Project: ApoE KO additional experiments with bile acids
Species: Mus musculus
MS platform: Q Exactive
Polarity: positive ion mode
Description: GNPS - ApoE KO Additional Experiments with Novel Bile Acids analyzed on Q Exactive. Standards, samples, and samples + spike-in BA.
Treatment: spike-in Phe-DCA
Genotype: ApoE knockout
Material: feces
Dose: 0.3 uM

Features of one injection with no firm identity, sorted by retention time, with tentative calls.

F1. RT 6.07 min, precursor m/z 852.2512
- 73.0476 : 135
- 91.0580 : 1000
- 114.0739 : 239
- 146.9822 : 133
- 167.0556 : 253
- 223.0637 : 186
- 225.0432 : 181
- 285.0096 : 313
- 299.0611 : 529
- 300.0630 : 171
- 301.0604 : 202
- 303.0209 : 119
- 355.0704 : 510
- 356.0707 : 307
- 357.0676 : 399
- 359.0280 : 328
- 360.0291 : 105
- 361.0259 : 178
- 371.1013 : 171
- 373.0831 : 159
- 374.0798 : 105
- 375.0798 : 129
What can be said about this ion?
Likely siloxane background ion.

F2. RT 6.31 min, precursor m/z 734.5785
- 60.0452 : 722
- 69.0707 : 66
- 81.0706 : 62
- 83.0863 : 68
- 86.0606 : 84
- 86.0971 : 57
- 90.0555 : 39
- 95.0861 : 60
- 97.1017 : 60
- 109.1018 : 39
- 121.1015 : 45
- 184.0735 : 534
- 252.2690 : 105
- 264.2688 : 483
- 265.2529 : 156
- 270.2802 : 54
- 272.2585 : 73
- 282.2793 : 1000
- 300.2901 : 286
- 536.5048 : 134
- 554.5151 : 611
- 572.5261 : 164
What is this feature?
Mass differences fit C6H10O5 to 572.5261, C6H12O6 to 554.5151. Ranked ion formulas (unconfirmed): C40H80NO10+ (score 0.84, explains 100%). If C40H80NO10+: assigned ions: 572.5261 C34H70NO5+, 554.5151 C34H68NO4+, 536.5048 C34H66NO3+, 300.2901 C18H38NO2+, 282.2793 C18H36NO+, 272.2585 C16H34NO2+, 270.2802 C17H36NO+, 265.2529 C18H33O+, 264.2688 C18H34N+, 252.2690 C17H34N+, 121.1015 C9H13+, 97.1017 C7H13+, 95.0861 C7H11+, 86.0971 C5H12N+, 86.0606 C4H8NO+, 83.0863 C6H11+, 81.0706 C6H9+, 69.0707 C5H9+, 60.0452 C2H6NO+. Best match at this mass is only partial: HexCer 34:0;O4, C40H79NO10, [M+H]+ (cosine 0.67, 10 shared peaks). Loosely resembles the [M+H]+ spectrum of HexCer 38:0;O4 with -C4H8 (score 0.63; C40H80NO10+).

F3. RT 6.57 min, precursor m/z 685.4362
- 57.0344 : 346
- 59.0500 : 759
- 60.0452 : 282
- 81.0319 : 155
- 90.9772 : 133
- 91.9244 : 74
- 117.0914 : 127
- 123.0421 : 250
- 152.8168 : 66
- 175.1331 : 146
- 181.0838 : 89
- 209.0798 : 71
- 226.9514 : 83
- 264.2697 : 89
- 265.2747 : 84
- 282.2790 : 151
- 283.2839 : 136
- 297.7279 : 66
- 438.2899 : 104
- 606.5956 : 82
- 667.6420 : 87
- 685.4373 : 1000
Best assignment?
Ion formula probably C42H63NaO4P+. This ion alone may not settle the call.

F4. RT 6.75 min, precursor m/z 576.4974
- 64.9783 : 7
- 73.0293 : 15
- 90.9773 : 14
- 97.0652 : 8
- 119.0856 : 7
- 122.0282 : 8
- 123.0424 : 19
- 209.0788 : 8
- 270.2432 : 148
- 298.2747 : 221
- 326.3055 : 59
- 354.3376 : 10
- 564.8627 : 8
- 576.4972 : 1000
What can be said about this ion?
Ranked ion formulas (unconfirmed): C36H66NO4+ (score 0.30, explains 63%). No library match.

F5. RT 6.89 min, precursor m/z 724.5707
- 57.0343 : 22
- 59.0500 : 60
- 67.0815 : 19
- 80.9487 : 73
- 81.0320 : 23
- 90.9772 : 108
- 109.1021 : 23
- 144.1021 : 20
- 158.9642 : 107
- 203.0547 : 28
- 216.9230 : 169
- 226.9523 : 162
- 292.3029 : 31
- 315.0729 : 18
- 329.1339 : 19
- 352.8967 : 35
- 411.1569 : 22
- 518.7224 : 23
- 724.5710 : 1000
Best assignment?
By mass alone: 144.1021 C7H14NO2+, 109.1021 C8H13+. No formula scored well. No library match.

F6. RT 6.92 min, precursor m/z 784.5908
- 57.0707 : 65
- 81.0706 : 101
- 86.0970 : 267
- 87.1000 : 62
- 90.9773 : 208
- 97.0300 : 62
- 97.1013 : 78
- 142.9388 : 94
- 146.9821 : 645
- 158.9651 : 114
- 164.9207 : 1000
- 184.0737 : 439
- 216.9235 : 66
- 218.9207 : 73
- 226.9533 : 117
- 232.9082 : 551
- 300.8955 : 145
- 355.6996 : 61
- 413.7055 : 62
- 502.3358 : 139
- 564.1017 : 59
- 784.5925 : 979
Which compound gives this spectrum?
By mass alone: 97.1013 C7H13+, 86.0970 C5H12N+, 81.0706 C6H9+. No formula scored well. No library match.

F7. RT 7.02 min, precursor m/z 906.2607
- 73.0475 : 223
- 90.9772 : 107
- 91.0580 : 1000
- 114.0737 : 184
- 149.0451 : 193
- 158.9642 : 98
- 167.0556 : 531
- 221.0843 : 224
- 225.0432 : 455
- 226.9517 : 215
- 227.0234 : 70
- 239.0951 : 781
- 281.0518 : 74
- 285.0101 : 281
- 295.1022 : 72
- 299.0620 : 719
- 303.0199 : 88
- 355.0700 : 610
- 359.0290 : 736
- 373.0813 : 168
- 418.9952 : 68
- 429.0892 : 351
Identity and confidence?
Likely siloxane background ion.

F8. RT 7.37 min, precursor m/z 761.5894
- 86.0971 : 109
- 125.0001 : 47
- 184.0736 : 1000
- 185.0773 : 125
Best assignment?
Likely the lipid PC 34:1 (C42H82NO8P, [M+H]+). The selected precursor is its M+1 isotope peak.

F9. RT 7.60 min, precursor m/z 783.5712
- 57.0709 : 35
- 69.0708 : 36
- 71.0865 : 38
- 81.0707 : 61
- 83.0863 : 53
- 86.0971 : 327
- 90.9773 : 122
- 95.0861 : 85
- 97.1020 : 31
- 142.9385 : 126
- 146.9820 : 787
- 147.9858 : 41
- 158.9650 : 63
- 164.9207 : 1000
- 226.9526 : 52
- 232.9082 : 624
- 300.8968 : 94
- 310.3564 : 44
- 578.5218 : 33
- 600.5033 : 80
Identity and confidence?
The ion is C42H82NNaO8P+. The selected precursor is its M+1 isotope peak.

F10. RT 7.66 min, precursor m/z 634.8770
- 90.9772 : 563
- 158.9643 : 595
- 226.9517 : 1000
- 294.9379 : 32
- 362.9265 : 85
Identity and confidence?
Likely inorganic or metal-containing ion.

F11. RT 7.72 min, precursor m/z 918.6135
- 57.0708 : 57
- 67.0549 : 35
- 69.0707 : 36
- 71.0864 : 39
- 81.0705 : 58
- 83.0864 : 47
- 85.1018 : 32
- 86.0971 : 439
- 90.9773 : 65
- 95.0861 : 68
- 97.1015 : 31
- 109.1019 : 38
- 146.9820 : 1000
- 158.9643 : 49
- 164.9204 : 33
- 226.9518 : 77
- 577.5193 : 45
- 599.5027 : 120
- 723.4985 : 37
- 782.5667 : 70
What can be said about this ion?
By mass alone: 95.0861 C7H11+, 86.0971 C5H12N+, 81.0705 C6H9+. No formula scored well. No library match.

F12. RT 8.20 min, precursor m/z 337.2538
- 56.9530 : 53
- 80.9486 : 284
- 81.0704 : 90 C6H9+
- 95.0860 : 128 C7H11+
- 119.0857 : 72 C9H11+
- 123.0813 : 107 C8H11O+
- 133.1014 : 72 C10H13+
- 159.1172 : 235 C12H15+
- 171.1183 : 69
- 173.1331 : 101 C13H17+
- 209.1328 : 239 C16H17+
- 211.1477 : 110 C16H19+
- 223.1483 : 156 C17H19+
- 319.2423 : 439 C24H31+
- 337.2531 : 1000 C24H33O+ precursor
Annotation?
Ion formula probably C24H33O+.
